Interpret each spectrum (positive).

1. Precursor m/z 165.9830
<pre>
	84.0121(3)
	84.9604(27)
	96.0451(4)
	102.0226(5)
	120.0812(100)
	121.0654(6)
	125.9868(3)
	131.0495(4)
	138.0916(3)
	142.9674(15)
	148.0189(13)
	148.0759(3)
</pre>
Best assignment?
Unassigned. Retention 11.3 min.

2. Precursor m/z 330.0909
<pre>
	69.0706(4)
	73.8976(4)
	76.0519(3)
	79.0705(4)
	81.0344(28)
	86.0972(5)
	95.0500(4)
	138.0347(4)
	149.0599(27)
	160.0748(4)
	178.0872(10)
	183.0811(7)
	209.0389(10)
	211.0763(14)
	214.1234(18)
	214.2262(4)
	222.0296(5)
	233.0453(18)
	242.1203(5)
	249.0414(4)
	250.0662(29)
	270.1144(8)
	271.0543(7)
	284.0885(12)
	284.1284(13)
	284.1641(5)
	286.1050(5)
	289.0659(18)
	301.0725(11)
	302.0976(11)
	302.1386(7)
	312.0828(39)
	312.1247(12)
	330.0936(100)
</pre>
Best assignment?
Probably not a sample metabolite as such: calcium adduct ion, CaC12H22N2O4S+. Confidence 0.52. Retention 11.3 min.

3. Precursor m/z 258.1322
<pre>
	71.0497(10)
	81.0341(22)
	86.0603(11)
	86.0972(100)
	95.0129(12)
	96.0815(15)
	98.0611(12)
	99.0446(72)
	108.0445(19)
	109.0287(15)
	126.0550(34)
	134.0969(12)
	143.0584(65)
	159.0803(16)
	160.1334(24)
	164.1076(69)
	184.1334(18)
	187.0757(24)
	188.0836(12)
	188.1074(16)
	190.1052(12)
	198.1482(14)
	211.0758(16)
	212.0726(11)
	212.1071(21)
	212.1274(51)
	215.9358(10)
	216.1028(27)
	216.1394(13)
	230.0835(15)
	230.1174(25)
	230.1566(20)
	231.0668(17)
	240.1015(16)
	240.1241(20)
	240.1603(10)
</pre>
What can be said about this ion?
Best ion formula, uncertain: C12H20NO5+. Confidence 0.53. Retention 11.3 min.
Annotated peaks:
- 71.0497 C4H7O+ loss of C8H13NO4
- 81.0341 C5H5O+ loss of C7H15NO4
- 86.0603 C4H8NO+ loss of C8H12O4
- 86.0972 C5H12N+ loss of C7H8O5
- 95.0129 C5H3O2+ loss of C7H17NO3
- 96.0815 C6H10N+ loss of C6H10O5
- 98.0611 C5H8NO+ loss of C7H12O4
- 99.0446 C5H7O2+ loss of C7H13NO3
- 108.0445 C6H6NO+ loss of C6H14O4
- 109.0287 C6H5O2+ loss of C6H15NO3
- 126.0550 C6H8NO2+ loss of C6H12O3
- 134.0969 C9H12N+ loss of C3H8O5
- 159.0803 C11H11O+ loss of CH9NO4
- 160.1334 C8H18NO2+ loss of C4H2O3
- 164.1076 C10H14NO+ loss of C2H6O4
- 184.1334 C10H18NO2+ loss of C2H2O3
- 187.0757 C12H11O2+ loss of H9NO3
- 188.0836 C12H12O2+•
- 240.1241 C12H18NO4+ loss of H2O

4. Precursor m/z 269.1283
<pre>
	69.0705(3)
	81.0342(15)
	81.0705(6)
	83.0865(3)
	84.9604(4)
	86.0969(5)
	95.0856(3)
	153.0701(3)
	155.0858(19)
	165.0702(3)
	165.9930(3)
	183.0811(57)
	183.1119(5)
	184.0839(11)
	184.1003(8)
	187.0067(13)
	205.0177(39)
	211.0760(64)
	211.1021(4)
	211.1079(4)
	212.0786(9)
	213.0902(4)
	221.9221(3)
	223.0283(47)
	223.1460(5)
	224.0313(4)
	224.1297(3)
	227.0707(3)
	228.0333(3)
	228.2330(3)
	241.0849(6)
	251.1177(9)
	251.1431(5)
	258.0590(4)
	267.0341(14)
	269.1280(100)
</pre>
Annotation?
Small ions: 155.0858 C12H11+, 86.0969 C5H12N+, 81.0705 C6H9+, 81.0342 C5H5O+. Retention 11.3 min.

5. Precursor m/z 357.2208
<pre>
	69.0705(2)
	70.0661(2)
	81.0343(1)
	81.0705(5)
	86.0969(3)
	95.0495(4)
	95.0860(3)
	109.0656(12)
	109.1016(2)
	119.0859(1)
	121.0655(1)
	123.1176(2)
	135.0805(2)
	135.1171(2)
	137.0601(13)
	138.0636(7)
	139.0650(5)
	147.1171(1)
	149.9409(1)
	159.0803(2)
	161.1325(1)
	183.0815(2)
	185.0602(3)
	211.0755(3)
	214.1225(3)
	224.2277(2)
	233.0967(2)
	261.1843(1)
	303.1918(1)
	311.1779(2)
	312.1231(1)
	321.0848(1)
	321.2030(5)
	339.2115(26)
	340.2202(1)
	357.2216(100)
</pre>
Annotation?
Losses from the precursor: H2O to 339.2115. Ranked ion formulas (unconfirmed): C18H33N2O3S+ (69% of fragment height). If right, neutral C18H32N2O3S, [M+H]+. If C18H33N2O3S+: assigned ions: 339.2115 C18H31N2O2S+, 233.0967 C9H17N2O3S+, 185.0602 C12H9O2+, 161.1325 C12H17+, 159.0803 C11H11O+, 147.1171 C11H15+, 137.0601 C8H9O2+, 135.1171 C10H15+, 135.0805 C9H11O+, 123.1176 C9H15+, 121.0655 C8H9O+, 119.0859 C9H11+, 109.1016 C8H13+, 109.0656 C7H9O+, 95.0860 C7H11+, 95.0495 C6H7O+, 86.0969 C5H12N+, 81.0705 C6H9+, 81.0343 C5H5O+, 70.0661 C4H8N+, 69.0705 C5H9+. Retention 11.3 min.

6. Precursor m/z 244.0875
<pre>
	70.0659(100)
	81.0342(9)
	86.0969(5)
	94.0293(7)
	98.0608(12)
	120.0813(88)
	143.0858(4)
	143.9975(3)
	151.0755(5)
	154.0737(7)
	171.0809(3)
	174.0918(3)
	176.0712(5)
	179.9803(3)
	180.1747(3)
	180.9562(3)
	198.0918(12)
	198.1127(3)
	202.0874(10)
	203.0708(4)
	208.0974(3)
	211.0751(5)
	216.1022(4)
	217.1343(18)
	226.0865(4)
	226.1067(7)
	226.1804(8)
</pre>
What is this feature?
Small ions: 70.0659 C4H8N+. Retention 11.3 min.

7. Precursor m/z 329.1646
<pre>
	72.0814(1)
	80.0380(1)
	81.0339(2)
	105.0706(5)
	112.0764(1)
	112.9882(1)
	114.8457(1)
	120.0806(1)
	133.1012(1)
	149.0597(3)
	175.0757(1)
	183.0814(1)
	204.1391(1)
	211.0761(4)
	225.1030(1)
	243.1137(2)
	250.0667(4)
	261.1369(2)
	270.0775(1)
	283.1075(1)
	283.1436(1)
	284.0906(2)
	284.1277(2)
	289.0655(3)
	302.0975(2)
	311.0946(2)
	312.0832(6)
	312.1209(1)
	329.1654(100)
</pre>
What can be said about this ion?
Small ions: 133.1012 C10H13+, 112.0764 C6H10NO+, 105.0706 C8H9+, 81.0339 C5H5O+, 72.0814 C4H10N+. Retention 11.3 min.

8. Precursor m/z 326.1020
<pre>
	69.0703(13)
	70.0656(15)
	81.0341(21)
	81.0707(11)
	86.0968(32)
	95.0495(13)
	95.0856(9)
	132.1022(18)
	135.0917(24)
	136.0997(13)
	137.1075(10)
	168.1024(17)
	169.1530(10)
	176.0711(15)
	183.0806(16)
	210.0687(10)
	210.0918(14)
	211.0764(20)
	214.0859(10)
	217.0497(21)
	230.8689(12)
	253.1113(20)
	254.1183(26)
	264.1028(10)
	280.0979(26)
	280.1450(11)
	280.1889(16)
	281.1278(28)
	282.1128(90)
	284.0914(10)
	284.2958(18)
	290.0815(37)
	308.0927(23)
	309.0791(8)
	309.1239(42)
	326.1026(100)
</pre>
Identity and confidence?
Best ion formula, uncertain: C18H16NO5+. Confidence 0.65. Retention 11.3 min.
Chance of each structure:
- CC1C(=O)CC(c2ccco2)N2C(=O)C3C(C(=O)O)C4C=CC3(O4)C12 as [M+H-H2O]+ 4%
- Salinaphthoquinone B, Cc1cc(C)c(=O)oc1-c1c(O)c(C)cc2c1C(=O)C=C(N)C2=O as [M+H]+ 4%
- Salinaphthoquinone C, Cc1cc(C)c(=O)oc1-c1c(O)c(C)cc2c1C(=O)C(N)=CC2=O as [M+H]+ 3%
- none of these 89%
Annotated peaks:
- 69.0703 C5H9+
- 70.0656 C4H8N+
- 81.0341 C5H5O+
- 81.0707 C6H9+
- 95.0495 C6H7O+
- 176.0711 C10H10NO2+ loss of C8H6O3
- 183.0806 C13H11O+ loss of C5H5NO4
- 210.0687 C14H10O2+•
- 210.0918 C14H12NO+ loss of C4H4O4
- 211.0764 C14H11O2+ loss of C4H5NO3
- 217.0497 C12H9O4+ loss of C6H7NO
- 253.1113 C16H15NO2+•
- 254.1183 C16H16NO2+ loss of C2O3
- 264.1028 C17H14NO2+ loss of CH2O3
- 280.0979 C17H14NO3+ loss of CH2O2
- 282.1128 C17H16NO3+ loss of CO2
- 290.0815 C18H12NO3+ loss of 2 H2O
- 308.0927 C18H14NO4+ loss of H2O
- 326.1026 precursor

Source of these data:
Source given for the study: cereal vinegar sediment (food)
Acquired on: Q Exactive HF-X
This injection: extract: 80% methanol; material: cereal vinegar sediment; method: positive mode, HSS T3, Q Exactive HF-X
Data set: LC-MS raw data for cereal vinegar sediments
Keywords: cereal vinegar sediment, LC-MS
